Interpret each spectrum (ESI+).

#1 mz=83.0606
55.0548,71
56.0501,1000 <C3H6N+>
58.8988,50
59.0498,465
71.0191,48
71.9719,58
72.0442,48
73.0651,82
74.0968,377
83.0606,670 <C4H7N2+ precursor>
Tentatively Fomepizole, Cc1cn[nH]c1 (C4H6N2, [M+H]+). Likely class: Azoles. (p = 0.62). Elutes at 3.3 min.
Ranked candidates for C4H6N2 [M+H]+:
Fomepizole, Cc1cn[nH]c1: 62%
4-methylimidazole, Cc1cnc[nH]1: 6%
other: 32%

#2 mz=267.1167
67.0547,96 <C5H7+>
69.0703,68 <C5H9+>
72.0448,188 <C3H6NO+>
78.0375,116 <C2H8NS+>
81.0703,125 <C6H9+>
91.0544,538 <C7H7+ benzyl/tropylium>
93.0701,105 <C7H9+ (*Cc1ccccc1)>
95.0857,193 <C7H11+>
97.0650,59 <C6H9O+>
102.0376,162 <C4H8NS+>
107.0859,108 <C8H11+>
109.1017,105 <C8H13+>
114.0377,61 <C5H8NS+>
119.0863,67 <C9H11+>
120.0484,99 <C4H10NOS+ (*CC(=O)NCCS)>
120.0813,238 <C8H10N+>
121.1017,103 <C9H13+>
123.1173,60 <C9H15+>
131.0645,148 <C5H11N2S+>
132.0485,183 <C5H10NOS+ (*CCC(=O)NCCS)>
133.1019,61 <C10H13+>
135.0812,76 <C9H11O+>
136.0626,251
145.1018,62 <C11H13+>
148.0763,141 <C9H10NO+ (*CNC(=O)Cc1ccccc1)>
149.0748,545 <C5H13N2OS+ (*NCCC(=O)NCCS)>
159.1174,73 <C12H15+>
164.0311,138
173.0366,117
182.0418,74
185.0369,121
190.0871,1000 <C11H12NO2+ (*C(=O)CCNC(=O)Cc1ccccc1)>
191.0904,114
194.0423,429
233.1544,114
267.1172,347 <C13H19N2O2S+ precursor>
Likely 3-[(2-phenylacetyl)amino]-N-(2-sulfanylethyl)propanamide, O=C(CCNC(=O)Cc1ccccc1)NCCS (C13H18N2O2S, [M+H]+). (p = 0.75). Elutes at 3.3 min.
Ranked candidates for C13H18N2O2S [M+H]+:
3-[(2-phenylacetyl)amino]-N-(2-sulfanylethyl)propanamide, O=C(CCNC(=O)Cc1ccccc1)NCCS: 75%
other: 25%

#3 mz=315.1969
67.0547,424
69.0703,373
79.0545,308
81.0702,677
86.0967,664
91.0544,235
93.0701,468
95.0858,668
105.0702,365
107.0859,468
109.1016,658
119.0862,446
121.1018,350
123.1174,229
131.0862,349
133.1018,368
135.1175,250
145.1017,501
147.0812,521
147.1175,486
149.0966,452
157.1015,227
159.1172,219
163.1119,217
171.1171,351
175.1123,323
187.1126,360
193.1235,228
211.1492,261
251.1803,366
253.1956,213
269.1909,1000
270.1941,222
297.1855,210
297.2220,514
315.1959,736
Neutral losses: CH2O2 to 269.1909, CH2O2 + H2O to 251.1803. Small ions: 171.1171 C13H15+, 159.1172 C12H15+, 157.1015 C12H13+, 149.0966 C10H13O+, 147.1175 C11H15+, 145.1017 C11H13+, 135.1175 C10H15+, 133.1018 C10H13+, 131.0862 C10H11+, 123.1174 C9H15+, 121.1018 C9H13+, 119.0862 C9H11+, 109.1016 C8H13+, 107.0859 C8H11+, 105.0702 C8H9+, 95.0858 C7H11+, 93.0701 C7H9+, 91.0544 C7H7+, 86.0967 C5H12N+, 81.0702 C6H9+, 79.0545 C6H7+, 69.0703 C5H9+, 67.0547 C5H7+. Often a marker: 91.0544 (benzyl or tropylium), 86.0967 (leucine or isoleucine immonium); isomers are possible. Elutes at 3.4 min.

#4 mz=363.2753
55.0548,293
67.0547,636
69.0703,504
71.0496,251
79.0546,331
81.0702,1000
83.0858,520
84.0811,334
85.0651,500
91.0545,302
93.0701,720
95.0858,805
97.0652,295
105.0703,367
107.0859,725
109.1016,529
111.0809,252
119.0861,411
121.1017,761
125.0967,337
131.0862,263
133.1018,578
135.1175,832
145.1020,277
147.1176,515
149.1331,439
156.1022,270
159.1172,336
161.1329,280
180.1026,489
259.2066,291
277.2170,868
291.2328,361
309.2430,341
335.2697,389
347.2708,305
Neutral losses: 3 H2O to 309.2430. Small ions: 161.1329 C12H17+, 159.1172 C12H15+, 156.1022 C8H14NO2+, 149.1331 C11H17+, 147.1176 C11H15+, 145.1020 C11H13+, 135.1175 C10H15+, 133.1018 C10H13+, 131.0862 C10H11+, 125.0967 C8H13O+, 121.1017 C9H13+, 119.0861 C9H11+, 111.0809 C7H11O+, 109.1016 C8H13+, 107.0859 C8H11+, 105.0703 C8H9+, 97.0652 C6H9O+, 95.0858 C7H11+, 93.0701 C7H9+, 91.0545 C7H7+, 85.0651 C5H9O+, 84.0811 C5H10N+, 83.0858 C6H11+, 81.0702 C6H9+, 79.0546 C6H7+, 71.0496 C4H7O+, 69.0703 C5H9+, 67.0547 C5H7+, 55.0548 C4H7+. Often a marker: 91.0545 (benzyl or tropylium), 84.0811 (lysine or pipecolate immonium); isomers are possible. Elutes at 3.4 min.

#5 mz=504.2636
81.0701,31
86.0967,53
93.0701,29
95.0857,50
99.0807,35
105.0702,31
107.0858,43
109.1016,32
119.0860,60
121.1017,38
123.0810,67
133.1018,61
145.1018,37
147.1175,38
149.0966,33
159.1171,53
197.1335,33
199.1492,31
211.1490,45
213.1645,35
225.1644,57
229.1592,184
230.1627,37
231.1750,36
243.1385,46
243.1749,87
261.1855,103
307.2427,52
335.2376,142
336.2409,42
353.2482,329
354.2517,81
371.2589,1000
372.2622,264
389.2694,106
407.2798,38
Ion formula C24H42NO8S+; adduct and structure open. Elutes at 3.5 min.

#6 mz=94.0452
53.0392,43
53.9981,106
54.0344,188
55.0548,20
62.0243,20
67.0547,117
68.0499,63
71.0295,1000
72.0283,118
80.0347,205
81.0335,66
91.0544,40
No annotation. Elutes at 3.4 min.

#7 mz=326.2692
55.0548,109 <C4H7+>
57.0705,112 <C4H9+>
60.0450,149 <C2H6NO+>
67.0547,132 <C5H7+>
69.0703,178 <C5H9+>
79.0546,100 <C6H7+>
80.0498,102 <C5H6N+>
81.0702,255 <C6H9+>
82.0654,719 <C5H8N+>
83.0858,180 <C6H11+>
91.0545,145 <C7H7+>
93.0701,236 <C7H9+>
94.0654,207 <C6H8N+>
95.0858,188 <C7H11+>
97.1015,240 <C7H13+>
105.0703,164 <C8H9+>
107.0859,158 <C8H11+>
109.0653,78 <C7H9O+>
109.1016,128 <C8H13+>
110.0605,117 <C6H8NO+>
112.0761,177 <C6H10NO+>
119.0861,140 <C9H11+>
121.1017,119 <C9H13+>
123.0809,79 <C8H11O+>
131.0861,101 <C10H11+>
133.1018,116 <C10H13+>
135.1175,94 <C10H15+>
145.1018,78 <C11H13+>
181.1594,134 <C12H21O+>
290.2485,160 <C19H32NO+>
291.1964,140
292.1909,129
308.2591,1000 <C19H34NO2+>
309.2625,236
310.2020,79
326.2693,129 <C19H36NO3+ precursor>
A weak lead: SPB 19:3;O3, C19H35NO3, [M+H]+. (p = 0.74). Elutes at 3.3 min.

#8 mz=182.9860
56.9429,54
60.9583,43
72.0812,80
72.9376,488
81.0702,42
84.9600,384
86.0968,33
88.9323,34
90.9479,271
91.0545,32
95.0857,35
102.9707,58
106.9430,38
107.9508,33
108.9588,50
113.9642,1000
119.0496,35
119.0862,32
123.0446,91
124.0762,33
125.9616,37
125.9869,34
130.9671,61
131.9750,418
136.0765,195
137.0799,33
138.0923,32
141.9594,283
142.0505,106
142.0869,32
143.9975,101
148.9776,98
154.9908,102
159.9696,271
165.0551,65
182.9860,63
Reads as inorganic or metal-containing ion. (p = 0.80). Elutes at 3.4 min.

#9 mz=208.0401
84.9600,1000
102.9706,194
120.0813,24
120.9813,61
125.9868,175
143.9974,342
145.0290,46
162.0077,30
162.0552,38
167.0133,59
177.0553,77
Likely calcium adduct ion: CaC7H10N3O2+. (p = 0.80). Elutes at 3.5 min.

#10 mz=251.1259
67.0547,21 <C5H7+>
69.0704,19
72.0812,15
81.0702,46 <C6H9+>
83.0857,20 <C6H11+>
86.0966,18
91.0544,15
93.0702,36 <C7H9+>
95.0857,57 <C7H11+>
105.0702,41 <C8H9+>
107.0858,40 <C8H11+>
109.0652,15
109.1016,26 <C8H13+>
111.0808,16
119.0861,27 <C9H11+>
120.0813,31
121.1016,35 <C9H13+>
123.0808,17
123.1172,21 <C9H15+>
131.0862,18
133.1019,20 <C10H13+>
135.0810,17
135.1175,20 <C10H15+>
136.0625,82
137.0605,488 <C8H9O2+>
137.0967,16
145.1018,16
167.0859,15
205.1594,15
209.1333,56
211.1450,17
215.1438,15
217.1230,35
233.1541,23
235.1333,50
251.1260,1000 <C12H20NaO4+ precursor>
Best ion formula, uncertain: C12H20NaO4+. (p = 0.78). Elutes at 3.5 min.

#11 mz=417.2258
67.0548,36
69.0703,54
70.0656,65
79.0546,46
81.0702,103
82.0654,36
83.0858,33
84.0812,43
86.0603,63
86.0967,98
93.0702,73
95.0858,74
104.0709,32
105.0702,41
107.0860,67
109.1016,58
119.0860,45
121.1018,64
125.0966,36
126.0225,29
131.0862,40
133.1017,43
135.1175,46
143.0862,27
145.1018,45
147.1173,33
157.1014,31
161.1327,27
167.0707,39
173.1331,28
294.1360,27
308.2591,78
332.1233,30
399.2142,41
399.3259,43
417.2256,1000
Small ions: 173.1331 C13H17+, 161.1327 C12H17+, 157.1014 C12H13+, 147.1173 C11H15+, 145.1018 C11H13+, 143.0862 C11H11+, 135.1175 C10H15+, 133.1017 C10H13+, 131.0862 C10H11+, 125.0966 C8H13O+, 121.1018 C9H13+, 119.0860 C9H11+, 109.1016 C8H13+, 107.0860 C8H11+, 105.0702 C8H9+, 104.0709 C4H10NO2+, 95.0858 C7H11+, 93.0702 C7H9+, 86.0967 C5H12N+, 86.0603 C4H8NO+, 84.0812 C5H10N+, 83.0858 C6H11+, 82.0654 C5H8N+, 81.0702 C6H9+, 79.0546 C6H7+, 70.0656 C4H8N+, 69.0703 C5H9+, 67.0548 C5H7+. Often a marker: 86.0967 (leucine or isoleucine immonium), 84.0812 (lysine or pipecolate immonium), 70.0656 (proline immonium); isomers are possible. Elutes at 3.5 min.

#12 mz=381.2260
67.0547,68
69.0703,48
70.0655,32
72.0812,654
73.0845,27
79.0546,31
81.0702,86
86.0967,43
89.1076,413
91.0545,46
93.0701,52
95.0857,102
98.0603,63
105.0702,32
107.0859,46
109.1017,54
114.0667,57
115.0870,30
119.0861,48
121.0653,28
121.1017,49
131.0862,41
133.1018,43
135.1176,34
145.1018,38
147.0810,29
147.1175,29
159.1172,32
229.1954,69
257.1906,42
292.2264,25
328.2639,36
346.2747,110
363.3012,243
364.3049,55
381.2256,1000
Best ion formula, uncertain: C19H34NaO6+. This ion alone may not settle the call. Elutes at 3.5 min.

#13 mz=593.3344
70.0656,26
72.0812,23
86.0967,82 <C5H12N+>
164.0709,22
180.1028,31
271.1449,34
285.1606,73 <C17H21N2O2+>
343.1661,401 <C19H23N2O4+>
344.1736,1000 <C19H24N2O4+•>
345.1777,232
468.2502,96 <C26H34N3O5+>
469.2567,76
470.2635,36
593.3346,177 <C33H45N4O6+ precursor>
C33H45N4O6+; most likely C33H44N4O6 as [M+H]+. No structure assigned. Likely class: Tetrapyrroles and derivatives. (p = 0.74). Elutes at 3.3 min.
Ranked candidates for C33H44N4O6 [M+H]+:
CCC1=C(C)C(Cc2[nH]c(C=C3N=C(CC4NC(=O)C(C)C4CC)C(C)=C3CCC(=O)O)c(CCC(=O)O)c2C)NC1=O (in silico): 16%
other: 84%

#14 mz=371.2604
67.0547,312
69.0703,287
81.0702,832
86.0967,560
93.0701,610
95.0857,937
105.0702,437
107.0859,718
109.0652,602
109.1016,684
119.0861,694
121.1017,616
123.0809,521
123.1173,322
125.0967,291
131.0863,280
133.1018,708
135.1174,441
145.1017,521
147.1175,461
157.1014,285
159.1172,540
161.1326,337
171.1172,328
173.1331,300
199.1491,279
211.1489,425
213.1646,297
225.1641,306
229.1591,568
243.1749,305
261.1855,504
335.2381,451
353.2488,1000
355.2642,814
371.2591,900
Small ions: 173.1331 C13H17+, 171.1172 C13H15+, 161.1326 C12H17+, 159.1172 C12H15+, 157.1014 C12H13+, 147.1175 C11H15+, 145.1017 C11H13+, 135.1174 C10H15+, 133.1018 C10H13+, 131.0863 C10H11+, 125.0967 C8H13O+, 123.1173 C9H15+, 123.0809 C8H11O+, 121.1017 C9H13+, 119.0861 C9H11+, 109.1016 C8H13+, 109.0652 C7H9O+, 107.0859 C8H11+, 105.0702 C8H9+, 95.0857 C7H11+, 93.0701 C7H9+, 86.0967 C5H12N+, 81.0702 C6H9+, 69.0703 C5H9+, 67.0547 C5H7+. Often a marker: 86.0967 (leucine or isoleucine immonium); isomers are possible. Elutes at 3.5 min.

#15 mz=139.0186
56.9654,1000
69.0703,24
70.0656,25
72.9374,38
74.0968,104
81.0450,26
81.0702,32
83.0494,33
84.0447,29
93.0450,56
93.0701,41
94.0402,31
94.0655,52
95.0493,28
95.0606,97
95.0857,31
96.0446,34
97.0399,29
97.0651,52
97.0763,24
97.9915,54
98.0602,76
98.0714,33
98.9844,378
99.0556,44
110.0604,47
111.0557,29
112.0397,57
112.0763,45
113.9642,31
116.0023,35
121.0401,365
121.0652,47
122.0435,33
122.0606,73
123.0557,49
Small ions: 93.0450 C5H5N2+. Elutes at 3.5 min.

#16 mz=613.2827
70.0656,255 <C4H8N+>
72.0812,198 <C4H10N+>
81.0702,68 <C6H9+>
84.0810,124 <C5H10N+>
86.0967,609 <C5H12N+>
107.0859,97 <C8H11+>
120.0813,81 <C8H10N+>
126.0225,472 <C2H8NO3S+>
133.1019,67 <C10H13+>
145.1019,78 <C11H13+>
145.1342,230 <C7H17N2O+>
147.0448,174 <C9H7O2+>
159.0922,65 <C10H11N2+>
159.1173,98 <C12H15+>
177.0554,133 <C10H9O3+>
180.1026,422 <C10H14NO2+>
181.1061,132
199.1496,75 <C15H19+>
204.1026,293 <C12H14NO2+>
208.0647,180 <C7H14NO4S+>
209.1333,199
213.1647,117 <C16H21+>
227.1437,183 <C16H19O+>
227.1799,76 <C17H23+>
275.1763,81 <C16H23N2O2+>
319.2429,292
337.2532,589
338.2562,169
450.2392,109
462.2683,1000
463.2717,295
468.2499,213
480.2787,317
481.2807,71
481.3789,101
498.2901,143
Ion formula C26H49N2O10S2+; adduct and structure open. (p = 0.91). Elutes at 3.5 min.

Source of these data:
Organism: Mus musculus
Instrument: Q-Exactive
Material: feces
Dataset: assorted dataset
